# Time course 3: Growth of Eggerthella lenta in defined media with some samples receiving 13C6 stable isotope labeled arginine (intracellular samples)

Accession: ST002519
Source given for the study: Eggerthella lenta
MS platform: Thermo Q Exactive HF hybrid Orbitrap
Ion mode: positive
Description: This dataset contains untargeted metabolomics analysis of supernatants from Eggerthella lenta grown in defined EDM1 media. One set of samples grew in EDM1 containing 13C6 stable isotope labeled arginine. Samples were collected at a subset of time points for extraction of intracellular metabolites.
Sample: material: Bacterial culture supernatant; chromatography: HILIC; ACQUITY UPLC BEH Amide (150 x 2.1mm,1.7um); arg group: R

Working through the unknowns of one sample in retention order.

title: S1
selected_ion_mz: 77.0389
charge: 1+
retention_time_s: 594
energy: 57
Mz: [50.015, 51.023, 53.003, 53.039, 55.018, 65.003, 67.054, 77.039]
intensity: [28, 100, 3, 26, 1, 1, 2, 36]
annotation: ["C4H2+•", "C4H3+ (C2H2 lost)", null, null, null, null, null, "precursor"]
Interpretation: Ion formula C6H5+; adduct and structure open. May be an in-source fragment. (p = 0.91)

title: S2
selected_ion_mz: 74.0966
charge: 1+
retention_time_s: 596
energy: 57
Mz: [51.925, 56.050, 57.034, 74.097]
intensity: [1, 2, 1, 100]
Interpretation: Ion formula C4H12N+; adduct and structure open. A better scan would help confirm this.

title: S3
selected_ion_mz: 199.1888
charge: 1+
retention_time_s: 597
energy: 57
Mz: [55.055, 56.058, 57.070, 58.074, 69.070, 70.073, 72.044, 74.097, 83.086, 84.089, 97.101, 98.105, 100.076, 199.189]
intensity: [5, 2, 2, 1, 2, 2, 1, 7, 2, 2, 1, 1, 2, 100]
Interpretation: By mass alone: 74.097 C4H12N+.

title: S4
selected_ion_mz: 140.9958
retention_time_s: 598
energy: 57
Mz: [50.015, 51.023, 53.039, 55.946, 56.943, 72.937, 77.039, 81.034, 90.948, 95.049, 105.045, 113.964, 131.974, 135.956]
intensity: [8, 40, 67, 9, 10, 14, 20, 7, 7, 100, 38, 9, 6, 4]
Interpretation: No confident match or formula. The spectrum may be mixed.

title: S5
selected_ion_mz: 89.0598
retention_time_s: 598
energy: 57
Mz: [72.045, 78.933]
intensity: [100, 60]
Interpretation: Tentative composition C4H9O2+. A better scan would help confirm this. Much of the strong signal is not assigned to this ion.

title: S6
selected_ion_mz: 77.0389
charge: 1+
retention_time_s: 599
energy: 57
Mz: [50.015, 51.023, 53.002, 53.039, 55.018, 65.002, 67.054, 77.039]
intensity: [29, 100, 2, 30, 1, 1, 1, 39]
annotation: ["C4H2+•", "C4H3+ (C2H2 lost)", null, null, null, null, null, "precursor"]
Interpretation: Tentative composition C6H5+. May be an in-source fragment. (p = 0.67)

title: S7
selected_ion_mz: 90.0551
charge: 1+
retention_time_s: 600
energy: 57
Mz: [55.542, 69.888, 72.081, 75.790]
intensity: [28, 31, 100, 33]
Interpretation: Tentative composition C3H8NO2+. Much of the strong signal is not assigned to this ion.

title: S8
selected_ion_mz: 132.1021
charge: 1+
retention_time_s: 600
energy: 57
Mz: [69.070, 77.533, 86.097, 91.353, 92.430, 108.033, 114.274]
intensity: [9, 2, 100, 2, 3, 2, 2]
annotation: ["C5H9+ (CH5NO2 lost)", null, "C5H12N+ (CH2O2 lost)", null, null, null, null]
Interpretation: C6H14NO2+; most likely C6H13NO2 as [M+H]+. No structure assigned. (p = 0.77).
Candidates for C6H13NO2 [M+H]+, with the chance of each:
  Isoleucine, CCC(C)C(N)C(=O)O, p=30%
  Leucine, CC(C)CC(N)C(=O)O, p=13%
  Norleucine, CCCCC(N)C(=O)O, p=3%
  none of these, p=54%

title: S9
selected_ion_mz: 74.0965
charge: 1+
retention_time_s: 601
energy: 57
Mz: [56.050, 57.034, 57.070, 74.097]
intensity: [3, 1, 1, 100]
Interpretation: Tentative composition C4H12N+.

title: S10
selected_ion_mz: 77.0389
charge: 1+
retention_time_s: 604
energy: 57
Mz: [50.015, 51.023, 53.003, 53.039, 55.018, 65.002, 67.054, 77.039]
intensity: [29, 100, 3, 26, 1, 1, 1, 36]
annotation: ["C4H2+•", "C4H3+ (C2H2 lost)", null, null, null, null, null, "precursor"]
Interpretation: Tentative composition C6H5+. May be an in-source fragment. (p = 0.67)

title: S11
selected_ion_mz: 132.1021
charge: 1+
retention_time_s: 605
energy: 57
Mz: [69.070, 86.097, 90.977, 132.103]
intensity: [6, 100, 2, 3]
annotation: ["C5H9+ (CH5NO2 lost)", "C5H12N+ (CH2O2 lost)", null, "precursor"]
Interpretation: C6H14NO2+; most likely C6H13NO2 as [M+H]+. No structure assigned. (p = 0.77).
Candidates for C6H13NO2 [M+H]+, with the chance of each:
  Leucine, CC(C)CC(N)C(=O)O, p=34%
  Isoleucine, CCC(C)C(N)C(=O)O, p=7%
  none of these, p=59%

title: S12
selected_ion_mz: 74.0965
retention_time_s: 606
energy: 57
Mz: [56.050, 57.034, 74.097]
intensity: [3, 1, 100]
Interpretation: Ion formula C4H12N+; adduct and structure open.

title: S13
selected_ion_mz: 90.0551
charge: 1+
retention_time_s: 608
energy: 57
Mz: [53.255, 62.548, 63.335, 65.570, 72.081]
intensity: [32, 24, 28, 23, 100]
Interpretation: Ion formula C3H8NO2+; adduct and structure open. A better scan would help confirm this. Much of the strong signal is not assigned to this ion.

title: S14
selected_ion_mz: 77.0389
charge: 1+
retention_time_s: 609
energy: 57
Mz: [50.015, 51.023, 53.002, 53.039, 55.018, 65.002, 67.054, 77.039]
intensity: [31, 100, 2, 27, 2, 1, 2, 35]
annotation: ["C4H2+•", "C4H3+ (C2H2 lost)", null, null, null, null, null, "precursor"]
Interpretation: Ion formula C6H5+; adduct and structure open. May be an in-source fragment. (p = 0.91)

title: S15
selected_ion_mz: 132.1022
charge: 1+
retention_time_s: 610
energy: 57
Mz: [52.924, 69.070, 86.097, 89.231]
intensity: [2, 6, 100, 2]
annotation: [null, "C5H9+ (CH5NO2 lost)", "C5H12N+ (CH2O2 lost)", null]
Interpretation: C6H14NO2+; most likely C6H13NO2 as [M+H]+. No structure assigned. Class: Carboxylic acids and derivatives. (p = 0.84).
Candidates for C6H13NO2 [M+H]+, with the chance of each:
  Leucine, CC(C)CC(N)C(=O)O, p=34%
  Isoleucine, CCC(C)C(N)C(=O)O, p=12%
  Norleucine, CCCCC(N)C(=O)O, p=5%
  none of these, p=49%
